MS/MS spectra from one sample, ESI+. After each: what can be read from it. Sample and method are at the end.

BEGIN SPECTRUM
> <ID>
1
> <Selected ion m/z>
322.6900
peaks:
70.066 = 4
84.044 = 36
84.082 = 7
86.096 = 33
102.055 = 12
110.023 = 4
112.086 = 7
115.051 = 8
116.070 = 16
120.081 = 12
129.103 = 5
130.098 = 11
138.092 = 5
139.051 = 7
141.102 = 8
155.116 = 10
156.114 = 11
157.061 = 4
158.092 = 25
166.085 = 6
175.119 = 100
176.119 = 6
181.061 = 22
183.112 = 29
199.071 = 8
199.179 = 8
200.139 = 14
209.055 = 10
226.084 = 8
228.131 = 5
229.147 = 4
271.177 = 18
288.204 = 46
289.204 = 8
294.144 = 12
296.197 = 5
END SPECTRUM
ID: Low-mass fragments fit 120.081 C8H10N+, 116.070 C5H10NO2+, 102.055 C4H8NO2+, 86.096 C5H12N+, 84.044 C4H6NO+. Often a marker: 86.096 (leucine or isoleucine immonium), 84.044 (glutamate or glutamine fragment); isomers are possible. Observed at 191 s.

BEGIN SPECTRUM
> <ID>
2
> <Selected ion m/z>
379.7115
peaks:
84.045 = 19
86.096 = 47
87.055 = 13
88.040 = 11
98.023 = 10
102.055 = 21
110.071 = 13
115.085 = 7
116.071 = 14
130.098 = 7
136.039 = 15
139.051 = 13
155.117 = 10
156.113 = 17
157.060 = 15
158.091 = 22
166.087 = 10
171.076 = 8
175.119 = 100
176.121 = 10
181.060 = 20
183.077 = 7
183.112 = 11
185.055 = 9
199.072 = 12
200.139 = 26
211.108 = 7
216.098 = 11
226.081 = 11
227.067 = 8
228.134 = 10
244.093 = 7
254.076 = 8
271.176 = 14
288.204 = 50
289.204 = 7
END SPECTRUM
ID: Low-mass fragments fit 171.076 C7H11N2O3+, 166.087 C9H12NO2+, 156.113 C7H14N3O+, 139.051 C6H7N2O2+, 110.071 C5H8N3+, 102.055 C4H8NO2+, 98.023 C4H4NO2+, 88.040 C3H6NO2+, 87.055 C3H7N2O+, 86.096 C5H12N+, 84.045 C4H6NO+. Often a marker: 86.096 (leucine or isoleucine immonium), 84.045 (glutamate or glutamine fragment); isomers are possible. Observed at 196 s.

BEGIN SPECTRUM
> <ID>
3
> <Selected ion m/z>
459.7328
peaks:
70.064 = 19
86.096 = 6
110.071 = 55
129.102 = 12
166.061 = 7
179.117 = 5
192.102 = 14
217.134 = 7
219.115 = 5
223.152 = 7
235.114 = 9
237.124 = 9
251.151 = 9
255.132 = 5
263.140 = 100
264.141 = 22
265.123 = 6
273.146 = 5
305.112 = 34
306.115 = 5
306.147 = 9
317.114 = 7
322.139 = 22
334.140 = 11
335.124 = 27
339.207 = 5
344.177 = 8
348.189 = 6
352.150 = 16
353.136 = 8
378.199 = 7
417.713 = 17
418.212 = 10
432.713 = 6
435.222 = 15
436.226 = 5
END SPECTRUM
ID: Low-mass fragments fit 129.102 C6H13N2O+, 110.071 C5H8N3+, 86.096 C5H12N+. Often a marker: 110.071 (histidine immonium); isomers are possible. Observed at 201 s.

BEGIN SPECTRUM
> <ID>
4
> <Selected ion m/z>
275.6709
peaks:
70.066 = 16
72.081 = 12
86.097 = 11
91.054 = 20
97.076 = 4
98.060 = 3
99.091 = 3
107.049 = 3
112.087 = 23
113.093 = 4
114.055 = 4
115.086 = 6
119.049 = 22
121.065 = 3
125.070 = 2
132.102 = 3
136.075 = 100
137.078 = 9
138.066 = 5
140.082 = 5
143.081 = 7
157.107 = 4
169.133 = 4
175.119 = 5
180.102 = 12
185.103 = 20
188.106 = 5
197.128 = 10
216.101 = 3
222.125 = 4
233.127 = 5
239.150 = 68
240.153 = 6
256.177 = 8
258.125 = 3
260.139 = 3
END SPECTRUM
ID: Low-mass fragments fit 72.081 C4H10N+, 70.066 C4H8N+. Often a marker: 70.066 (proline immonium); isomers are possible. Observed at 203 s.

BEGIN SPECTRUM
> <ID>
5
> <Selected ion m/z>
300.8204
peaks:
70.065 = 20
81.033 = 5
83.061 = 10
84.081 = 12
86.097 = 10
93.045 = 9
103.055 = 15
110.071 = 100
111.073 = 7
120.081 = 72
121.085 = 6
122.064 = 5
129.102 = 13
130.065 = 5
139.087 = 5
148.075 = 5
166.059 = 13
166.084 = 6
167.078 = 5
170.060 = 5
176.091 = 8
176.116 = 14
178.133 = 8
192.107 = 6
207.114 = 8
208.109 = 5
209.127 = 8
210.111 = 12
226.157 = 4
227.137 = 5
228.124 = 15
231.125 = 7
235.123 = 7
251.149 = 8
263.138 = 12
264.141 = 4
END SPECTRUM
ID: Low-mass fragments fit 93.045 C5H5N2+, 86.097 C5H12N+, 84.081 C5H10N+, 83.061 C4H7N2+, 70.065 C4H8N+. Often a marker: 70.065 (proline immonium); isomers are possible. Observed at 205 s.

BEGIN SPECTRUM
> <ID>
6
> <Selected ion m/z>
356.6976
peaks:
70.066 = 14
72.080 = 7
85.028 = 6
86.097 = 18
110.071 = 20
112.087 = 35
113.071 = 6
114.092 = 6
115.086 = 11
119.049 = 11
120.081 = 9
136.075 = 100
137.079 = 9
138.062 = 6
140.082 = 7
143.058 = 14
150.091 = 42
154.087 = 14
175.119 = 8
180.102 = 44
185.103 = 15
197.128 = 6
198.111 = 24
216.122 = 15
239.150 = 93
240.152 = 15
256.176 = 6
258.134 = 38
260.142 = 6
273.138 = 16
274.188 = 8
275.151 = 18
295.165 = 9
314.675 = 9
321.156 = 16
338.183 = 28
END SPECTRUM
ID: Low-mass fragments fit 150.091 C9H12NO+, 140.082 C6H10N3O+, 136.075 C8H10NO+, 120.081 C8H10N+, 114.092 C6H12NO+, 113.071 C5H9N2O+, 112.087 C5H10N3+, 110.071 C5H8N3+, 86.097 C5H12N+, 85.028 C4H5O2+, 72.080 C4H10N+. Often a marker: 136.075 (tyrosine immonium), 110.071 (histidine immonium), 86.097 (leucine or isoleucine immonium); isomers are possible. Observed at 205 s.

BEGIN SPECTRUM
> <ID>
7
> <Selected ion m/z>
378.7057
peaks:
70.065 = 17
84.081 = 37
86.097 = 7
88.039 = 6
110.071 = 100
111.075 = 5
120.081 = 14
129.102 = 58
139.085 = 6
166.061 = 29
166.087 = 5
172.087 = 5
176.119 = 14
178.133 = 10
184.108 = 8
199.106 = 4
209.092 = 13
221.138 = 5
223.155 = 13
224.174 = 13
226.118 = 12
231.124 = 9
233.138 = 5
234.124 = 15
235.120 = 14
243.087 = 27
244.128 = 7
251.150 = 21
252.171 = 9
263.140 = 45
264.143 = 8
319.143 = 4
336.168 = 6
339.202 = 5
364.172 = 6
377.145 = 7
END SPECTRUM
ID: Low-mass fragments fit 166.087 C9H12NO2+, 129.102 C6H13N2O+, 120.081 C8H10N+, 110.071 C5H8N3+, 88.039 C3H6NO2+, 84.081 C5H10N+, 70.065 C4H8N+. Often a marker: 110.071 (histidine immonium), 84.081 (lysine or pipecolate immonium), 70.065 (proline immonium); isomers are possible. Observed at 206 s.

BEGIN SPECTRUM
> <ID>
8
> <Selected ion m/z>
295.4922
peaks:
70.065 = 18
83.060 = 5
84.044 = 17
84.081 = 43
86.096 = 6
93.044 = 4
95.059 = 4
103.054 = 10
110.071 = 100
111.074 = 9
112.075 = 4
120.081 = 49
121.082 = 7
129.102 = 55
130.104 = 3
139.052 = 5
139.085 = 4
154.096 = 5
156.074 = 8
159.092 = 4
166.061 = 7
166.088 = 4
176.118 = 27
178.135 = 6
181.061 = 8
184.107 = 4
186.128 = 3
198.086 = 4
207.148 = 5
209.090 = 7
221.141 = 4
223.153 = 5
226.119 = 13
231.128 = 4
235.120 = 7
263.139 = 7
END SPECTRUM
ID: Low-mass fragments fit 86.096 C5H12N+, 84.081 C5H10N+, 84.044 C4H6NO+, 70.065 C4H8N+. Often a marker: 84.081 (lysine or pipecolate immonium), 84.044 (glutamate or glutamine fragment), 70.065 (proline immonium); isomers are possible. Observed at 207 s.

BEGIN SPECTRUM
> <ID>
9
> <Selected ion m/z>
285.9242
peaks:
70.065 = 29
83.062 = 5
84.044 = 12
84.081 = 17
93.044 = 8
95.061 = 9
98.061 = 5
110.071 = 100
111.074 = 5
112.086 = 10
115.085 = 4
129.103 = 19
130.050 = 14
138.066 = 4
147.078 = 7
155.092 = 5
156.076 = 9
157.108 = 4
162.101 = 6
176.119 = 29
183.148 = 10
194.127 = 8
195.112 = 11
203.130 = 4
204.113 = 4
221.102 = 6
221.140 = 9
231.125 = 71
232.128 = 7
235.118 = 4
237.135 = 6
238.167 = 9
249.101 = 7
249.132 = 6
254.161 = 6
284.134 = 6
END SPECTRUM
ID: Low-mass fragments fit 84.081 C5H10N+, 84.044 C4H6NO+, 70.065 C4H8N+. Often a marker: 84.081 (lysine or pipecolate immonium), 70.065 (proline immonium); isomers are possible. Observed at 208 s.

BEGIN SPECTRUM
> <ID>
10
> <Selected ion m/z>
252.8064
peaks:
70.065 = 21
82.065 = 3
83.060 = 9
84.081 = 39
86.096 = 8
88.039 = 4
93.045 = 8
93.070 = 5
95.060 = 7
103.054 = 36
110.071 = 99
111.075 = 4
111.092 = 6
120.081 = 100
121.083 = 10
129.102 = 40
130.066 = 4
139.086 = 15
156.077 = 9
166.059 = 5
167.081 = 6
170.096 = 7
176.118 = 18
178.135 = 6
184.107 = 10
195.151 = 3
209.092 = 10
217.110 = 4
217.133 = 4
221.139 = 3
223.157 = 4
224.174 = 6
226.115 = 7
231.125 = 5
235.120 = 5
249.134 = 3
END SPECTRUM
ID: No annotation. Observed at 208 s.

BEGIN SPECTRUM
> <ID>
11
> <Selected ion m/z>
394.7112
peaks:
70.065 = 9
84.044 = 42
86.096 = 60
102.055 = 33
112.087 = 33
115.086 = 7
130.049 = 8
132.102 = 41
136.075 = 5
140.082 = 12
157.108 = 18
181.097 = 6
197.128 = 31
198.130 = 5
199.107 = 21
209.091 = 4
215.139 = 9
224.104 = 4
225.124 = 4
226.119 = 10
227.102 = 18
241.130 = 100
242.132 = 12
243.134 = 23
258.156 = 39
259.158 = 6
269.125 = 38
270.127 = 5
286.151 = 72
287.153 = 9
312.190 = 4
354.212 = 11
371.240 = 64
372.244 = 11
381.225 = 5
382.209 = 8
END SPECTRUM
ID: Low-mass fragments fit 157.108 C6H13N4O+, 140.082 C6H10N3O+, 136.075 C8H10NO+, 132.102 C6H14NO2+, 130.049 C5H8NO3+, 115.086 C5H11N2O+, 112.087 C5H10N3+, 102.055 C4H8NO2+, 86.096 C5H12N+, 84.044 C4H6NO+, 70.065 C4H8N+. Often a marker: 86.096 (leucine or isoleucine immonium), 84.044 (glutamate or glutamine fragment); isomers are possible. Observed at 211 s.

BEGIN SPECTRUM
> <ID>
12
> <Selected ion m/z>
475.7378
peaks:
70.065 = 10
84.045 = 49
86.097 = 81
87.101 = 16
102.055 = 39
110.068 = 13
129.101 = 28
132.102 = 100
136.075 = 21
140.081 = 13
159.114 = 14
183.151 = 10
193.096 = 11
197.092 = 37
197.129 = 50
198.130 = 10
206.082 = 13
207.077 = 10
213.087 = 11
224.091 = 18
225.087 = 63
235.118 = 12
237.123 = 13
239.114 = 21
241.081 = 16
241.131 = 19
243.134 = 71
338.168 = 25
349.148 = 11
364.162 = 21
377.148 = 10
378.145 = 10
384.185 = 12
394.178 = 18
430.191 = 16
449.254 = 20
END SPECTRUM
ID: Low-mass fragments fit 132.102 C6H14NO2+, 102.055 C4H8NO2+, 70.065 C4H8N+. Observed at 211 s.

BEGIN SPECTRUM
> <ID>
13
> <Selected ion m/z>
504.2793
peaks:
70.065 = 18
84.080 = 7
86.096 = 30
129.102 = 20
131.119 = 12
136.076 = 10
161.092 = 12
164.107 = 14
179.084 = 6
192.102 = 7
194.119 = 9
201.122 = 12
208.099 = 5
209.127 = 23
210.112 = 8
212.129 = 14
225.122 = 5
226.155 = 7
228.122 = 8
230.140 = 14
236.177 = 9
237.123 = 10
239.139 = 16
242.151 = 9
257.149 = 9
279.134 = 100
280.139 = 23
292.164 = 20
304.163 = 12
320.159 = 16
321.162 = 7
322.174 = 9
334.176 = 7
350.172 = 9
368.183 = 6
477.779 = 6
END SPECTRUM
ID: Low-mass fragments fit 161.092 C6H13N2O3+, 136.076 C8H10NO+, 129.102 C6H13N2O+, 86.096 C5H12N+, 84.080 C5H10N+, 70.065 C4H8N+. Often a marker: 86.096 (leucine or isoleucine immonium), 70.065 (proline immonium); isomers are possible. Observed at 213 s.

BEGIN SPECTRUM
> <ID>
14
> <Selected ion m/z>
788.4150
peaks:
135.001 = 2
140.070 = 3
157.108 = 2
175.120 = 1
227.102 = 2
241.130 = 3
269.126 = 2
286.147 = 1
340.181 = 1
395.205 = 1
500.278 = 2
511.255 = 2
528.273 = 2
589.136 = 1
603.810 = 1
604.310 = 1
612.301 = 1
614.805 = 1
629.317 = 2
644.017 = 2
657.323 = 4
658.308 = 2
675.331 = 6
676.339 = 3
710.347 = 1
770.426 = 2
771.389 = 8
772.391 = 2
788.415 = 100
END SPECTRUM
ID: Losses from the precursor: NH3 to 771.389. Low-mass fragments fit 157.108 C6H13N4O+, 140.070 C7H10NO2+. Observed at 213 s.

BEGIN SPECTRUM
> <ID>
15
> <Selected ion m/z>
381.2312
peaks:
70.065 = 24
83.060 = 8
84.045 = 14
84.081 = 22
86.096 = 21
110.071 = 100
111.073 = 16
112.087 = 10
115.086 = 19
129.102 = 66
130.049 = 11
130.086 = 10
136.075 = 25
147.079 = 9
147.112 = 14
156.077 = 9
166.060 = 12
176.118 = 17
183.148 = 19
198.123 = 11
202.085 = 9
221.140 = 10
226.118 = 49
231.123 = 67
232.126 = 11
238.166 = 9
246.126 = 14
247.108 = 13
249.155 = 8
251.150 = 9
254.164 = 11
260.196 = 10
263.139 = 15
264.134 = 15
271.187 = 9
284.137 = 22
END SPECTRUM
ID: Low-mass fragments fit 130.086 C6H12NO2+, 129.102 C6H13N2O+, 115.086 C5H11N2O+, 112.087 C5H10N3+, 110.071 C5H8N3+, 86.096 C5H12N+, 84.081 C5H10N+, 83.060 C4H7N2+, 70.065 C4H8N+. Often a marker: 110.071 (histidine immonium), 86.096 (leucine or isoleucine immonium), 84.081 (lysine or pipecolate immonium); isomers are possible. Observed at 214 s.

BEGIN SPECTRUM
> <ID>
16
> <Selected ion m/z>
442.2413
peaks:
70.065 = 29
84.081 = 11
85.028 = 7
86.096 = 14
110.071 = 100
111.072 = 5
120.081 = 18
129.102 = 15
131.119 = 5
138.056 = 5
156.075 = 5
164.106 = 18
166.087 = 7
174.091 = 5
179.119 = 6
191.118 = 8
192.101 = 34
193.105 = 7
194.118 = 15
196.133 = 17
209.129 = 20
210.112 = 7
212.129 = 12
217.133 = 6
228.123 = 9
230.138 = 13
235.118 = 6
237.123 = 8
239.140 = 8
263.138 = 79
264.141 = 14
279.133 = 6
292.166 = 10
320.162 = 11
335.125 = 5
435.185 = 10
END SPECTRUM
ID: Low-mass fragments fit 166.087 C9H12NO2+, 129.102 C6H13N2O+, 120.081 C8H10N+, 110.071 C5H8N3+, 86.096 C5H12N+, 85.028 C4H5O2+, 84.081 C5H10N+, 70.065 C4H8N+. Often a marker: 120.081 (phenylalanine immonium), 110.071 (histidine immonium), 70.065 (proline immonium); isomers are possible. Observed at 215 s.

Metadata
Source given for the study: food metagenome
Mass spectrometer: maXis
Preparation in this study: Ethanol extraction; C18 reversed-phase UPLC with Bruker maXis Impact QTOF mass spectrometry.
This injection: method: C18 RP-UPLC, Bruker maXis Impact QTOF; material: food; extract: ethanol
Project: ONR - Human Diet - QTOF
MassIVE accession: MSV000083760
